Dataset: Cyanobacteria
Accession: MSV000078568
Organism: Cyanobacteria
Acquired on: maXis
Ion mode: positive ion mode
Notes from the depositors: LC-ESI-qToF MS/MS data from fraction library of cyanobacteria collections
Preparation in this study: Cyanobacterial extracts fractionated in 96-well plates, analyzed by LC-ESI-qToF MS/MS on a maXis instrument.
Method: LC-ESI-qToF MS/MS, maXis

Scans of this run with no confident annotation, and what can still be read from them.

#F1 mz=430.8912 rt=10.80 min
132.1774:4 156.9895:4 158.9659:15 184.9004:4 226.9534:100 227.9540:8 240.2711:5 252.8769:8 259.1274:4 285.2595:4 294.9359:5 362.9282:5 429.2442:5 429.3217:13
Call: Reads as inorganic or metal-containing ion. A better scan would help confirm this. Confidence 0.74.

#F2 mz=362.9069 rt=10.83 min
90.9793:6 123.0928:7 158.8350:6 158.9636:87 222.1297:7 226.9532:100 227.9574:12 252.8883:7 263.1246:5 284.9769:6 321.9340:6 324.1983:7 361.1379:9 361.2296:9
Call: Reads as inorganic or metal-containing ion. Confidence 0.80.

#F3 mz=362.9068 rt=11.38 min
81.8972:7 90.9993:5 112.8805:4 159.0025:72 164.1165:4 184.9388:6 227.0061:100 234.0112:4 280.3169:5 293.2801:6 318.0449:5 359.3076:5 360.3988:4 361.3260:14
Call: Reads as inorganic or metal-containing ion. A better scan would help confirm this. Confidence 0.52.

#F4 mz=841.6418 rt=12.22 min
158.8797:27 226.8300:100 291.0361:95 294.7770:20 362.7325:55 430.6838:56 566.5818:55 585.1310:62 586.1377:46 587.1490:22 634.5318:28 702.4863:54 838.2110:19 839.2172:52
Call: Ion formula probably C47H90N2O8P+. This ion alone may not settle the call.

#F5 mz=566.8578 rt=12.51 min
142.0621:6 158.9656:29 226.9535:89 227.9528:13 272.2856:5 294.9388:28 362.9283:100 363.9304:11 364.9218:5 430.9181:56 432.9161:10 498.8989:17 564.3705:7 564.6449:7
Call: Reads as inorganic or metal-containing ion. Confidence 0.80.
